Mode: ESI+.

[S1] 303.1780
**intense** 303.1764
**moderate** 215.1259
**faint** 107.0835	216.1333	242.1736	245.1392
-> [M+H]+ of C15H26O6; best candidate, uncertain: Tributyrin (C4:0), CCCC(=O)OCC(COC(=O)CCC)OC(=O)CCC. tR 3.7 min.
Structure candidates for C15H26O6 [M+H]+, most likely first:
Tributyrin (C4:0), CCCC(=O)OCC(COC(=O)CCC)OC(=O)CCC, p=0.58
2,3-bis(2-methylpropanoyloxy)propyl 2-methylpropanoate, CC(C)C(=O)OCC(COC(=O)C(C)C)OC(=O)C(C)C, p=0.19
none of these, p=0.23
Annotated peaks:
m/z 107.0835 C8H11+
m/z 215.1259 C11H19O4+ (loss of C4H8O2)
m/z 245.1392 C12H21O5+ (loss of C3H6O)
m/z 303.1764 C15H27O6+ precursor

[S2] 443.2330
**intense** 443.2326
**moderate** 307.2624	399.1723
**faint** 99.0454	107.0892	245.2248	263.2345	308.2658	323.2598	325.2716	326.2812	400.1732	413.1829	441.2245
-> The ion is C28H31N2O3+. tR 6.8 min.

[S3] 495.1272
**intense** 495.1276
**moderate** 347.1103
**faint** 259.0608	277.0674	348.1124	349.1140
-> Tentative formulas, best first: C26H23O10+ 0.19. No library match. tR 6.4 min.

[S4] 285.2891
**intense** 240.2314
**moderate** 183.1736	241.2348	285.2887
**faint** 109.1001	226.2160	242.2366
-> [M+H]+ of C17H36N2O; probably N-[3-(Dimethylamino)propyl]dodecanamide, CCCCCCCCCCCC(=O)NCCCN(C)C or a near isomer. Class: Fatty Acyls. tR 6.2 min.
Structure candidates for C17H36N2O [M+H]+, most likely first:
N-[3-(Dimethylamino)propyl]dodecanamide, CCCCCCCCCCCC(=O)NCCCN(C)C, p=0.90
none of these, p=0.10
Annotated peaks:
m/z 109.1001 C8H13+
m/z 183.1736 C12H23O+
m/z 240.2314 C15H30NO+ (loss of C2H7N)
m/z 285.2887 C17H37N2O+ precursor

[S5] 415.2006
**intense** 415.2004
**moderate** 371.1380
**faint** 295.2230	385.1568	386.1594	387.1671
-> Best ion formula, uncertain: C26H27N2O3+. A better scan would help confirm this. tR 6.3 min.
Annotated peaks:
m/z 371.1380 C23H19N2O3+ (loss of C3H8)
m/z 385.1568 C24H21N2O3+ (loss of C2H6)
m/z 387.1671 C24H23N2O3+ (loss of C2H4)
m/z 415.2004 C26H27N2O3+ precursor

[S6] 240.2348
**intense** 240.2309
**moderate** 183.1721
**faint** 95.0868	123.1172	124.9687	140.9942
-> Best ion formula, uncertain: C15H30NO+. A better scan would help confirm this. tR 6.2 min.
Annotated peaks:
m/z 95.0868 C7H11+
m/z 123.1172 C9H15+
m/z 183.1721 C12H23O+ (loss of C3H7N)
m/z 240.2309 C15H30NO+ precursor

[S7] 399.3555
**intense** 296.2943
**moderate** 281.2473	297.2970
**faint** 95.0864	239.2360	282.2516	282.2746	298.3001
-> [M+H]+ of C23H46N2O3; probably pendecamaine, CCCCCCCCCCCCCCCC(=O)NCCC[N+](C)(C)CC(=O)[O-] or a near isomer. tR 7.7 min.
Structure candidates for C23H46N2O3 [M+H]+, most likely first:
pendecamaine, CCCCCCCCCCCCCCCC(=O)NCCC[N+](C)(C)CC(=O)[O-], p=0.80
none of these, p=0.20
Annotated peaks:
m/z 281.2473 C18H33O2+
m/z 296.2943 C19H38NO+

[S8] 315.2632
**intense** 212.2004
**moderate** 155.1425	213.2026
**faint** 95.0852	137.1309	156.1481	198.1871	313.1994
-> [M+H]+ of C17H34N2O3; best candidate, uncertain: 2-[3-(decanoylamino)propyl-dimethylazaniumyl]acetate, CCCCCCCCCC(=O)NCCC[N+](C)(C)CC(=O)[O-]. tR 5.4 min.
Structure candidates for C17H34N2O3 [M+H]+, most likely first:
2-[3-(decanoylamino)propyl-dimethylazaniumyl]acetate, CCCCCCCCCC(=O)NCCC[N+](C)(C)CC(=O)[O-], p=0.53
none of these, p=0.47
Annotated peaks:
m/z 95.0852 C7H11+
m/z 155.1425 C10H19O+
m/z 212.2004 C13H26NO+

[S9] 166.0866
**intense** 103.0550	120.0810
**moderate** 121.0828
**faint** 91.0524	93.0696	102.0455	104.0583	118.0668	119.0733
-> [M+H]+ of C9H11NO2; best candidate, uncertain: Phenylalanine, NC(Cc1ccccc1)C(=O)O. tR 0.9 min.
Structure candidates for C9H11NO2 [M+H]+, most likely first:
Phenylalanine, NC(Cc1ccccc1)C(=O)O, p=0.67
none of these, p=0.33
Annotated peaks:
m/z 103.0550 C8H7+ (loss of CH5NO2)
m/z 120.0810 C8H10N+ (loss of CH2O2)

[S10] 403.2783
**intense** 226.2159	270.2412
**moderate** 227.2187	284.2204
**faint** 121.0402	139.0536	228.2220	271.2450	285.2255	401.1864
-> Best ion formula, uncertain: C20H39N2O6+. tR 6.0 min.
Structure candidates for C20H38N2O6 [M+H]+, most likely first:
CCCCCCCCCCCC(=O)N(CCO)CCN(CC(=O)O)CC(=O)O, p=0.28
CCCCCCCCCCCC(=O)NCCN(CCOCC(=O)O)CC(=O)O, p=0.10
none of these, p=0.62
Annotated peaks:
m/z 226.2159 C14H28NO+
m/z 270.2412 C16H32NO2+
m/z 284.2204 C16H30NO3+

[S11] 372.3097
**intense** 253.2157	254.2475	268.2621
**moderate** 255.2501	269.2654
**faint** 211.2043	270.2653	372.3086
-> Best ion formula, uncertain: C21H42NO4+. tR 6.9 min.
Structure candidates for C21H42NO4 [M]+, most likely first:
CCCCCCCCCCCC(CC(=O)OCC[N+](C)(C)C)OC(C)=O (in silico), p=0.11
none of these, p=0.89
Annotated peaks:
m/z 211.2043 C14H27O+
m/z 253.2157 C16H29O2+
m/z 254.2475 C16H32NO+
m/z 268.2621 C17H34NO+
m/z 372.3086 C21H42NO4+ precursor

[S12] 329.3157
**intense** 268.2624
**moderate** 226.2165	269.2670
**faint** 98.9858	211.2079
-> Ion C19H41N2O2+, likely [M+H]+ of C19H40N2O2; structure open. tR 7.1 min.
Structure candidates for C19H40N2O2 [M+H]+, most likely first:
N,N-dimethyl-3-(tetradecanoylamino)propan-1-amine oxide, CCCCCCCCCCCCCC(=O)NCCC[N+](C)(C)[O-], p=0.19
none of these, p=0.81
Annotated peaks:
m/z 211.2079 C14H27O+
m/z 226.2165 C14H28NO+
m/z 268.2624 C17H34NO+ (loss of C2H7NO)

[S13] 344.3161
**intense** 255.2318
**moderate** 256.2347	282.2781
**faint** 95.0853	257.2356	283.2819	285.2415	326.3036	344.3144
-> Best ion formula, uncertain: C20H42NO3+. tR 7.6 min.
Annotated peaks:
m/z 255.2318 C16H31O2+ (loss of C4H11NO)
m/z 282.2781 C18H36NO+ (loss of C2H6O2)
m/z 344.3144 C20H42NO3+ precursor

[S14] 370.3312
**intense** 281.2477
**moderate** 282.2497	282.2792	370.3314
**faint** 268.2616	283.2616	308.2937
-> Ion C22H44NO3+, likely [M]+ of C22H44NO3; structure open. tR 7.8 min.
Structure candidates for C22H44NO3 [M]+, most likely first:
CCCCCCC=CCCCCCCCC(=O)OCC[N+](C)(C)CCO (in silico), p=0.19
none of these, p=0.81
Annotated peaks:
m/z 268.2616 C17H34NO+
m/z 281.2477 C18H33O2+ (loss of C4H11NO)
m/z 282.2792 C18H36NO+ (loss of C4H8O2)
m/z 283.2616 C18H35O2+ (loss of C4H9NO)
m/z 308.2937 C20H38NO+ (loss of C2H6O2)
m/z 370.3314 C22H44NO3+ precursor

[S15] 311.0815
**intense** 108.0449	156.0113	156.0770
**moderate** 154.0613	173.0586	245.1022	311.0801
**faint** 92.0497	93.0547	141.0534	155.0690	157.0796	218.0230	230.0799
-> [M+H]+ of C12H14N4O4S, probably Sulfadimethoxine, COc1cc(NS(=O)(=O)c2ccc(N)cc2)nc(OC)n1. Class: Benzene and substituted derivatives. tR 4.7 min.
Structure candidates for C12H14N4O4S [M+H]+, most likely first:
Sulfadimethoxine, COc1cc(NS(=O)(=O)c2ccc(N)cc2)nc(OC)n1, p=0.79
sulphamoprine, COc1cc(OC)nc(NS(=O)(=O)c2ccc(N)cc2)n1, p=0.09
Sulfadoxine, COc1ncnc(NS(=O)(=O)c2ccc(N)cc2)c1OC, p=0.05
none of these, p=0.07
Annotated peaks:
m/z 92.0497 C6H6N+
m/z 108.0449 C6H6NO+
m/z 141.0534 C7H9O3+
m/z 154.0613 C6H8N3O2+
m/z 156.0113 C6H6NO2S+
m/z 156.0770 C6H10N3O2+
m/z 218.0230 C6H8N3O4S+ (loss of C6H7N)
m/z 245.1022 C12H13N4O2+ (loss of H2O2S)
m/z 311.0801 C12H15N4O4S+ precursor

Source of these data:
Organism listed for the study: Homo sapiens
Mass spectrometer: maXis
Health: no asthma
Material: child mattress dust
Data set: Mattress Dust
Keywords: asthma
Repository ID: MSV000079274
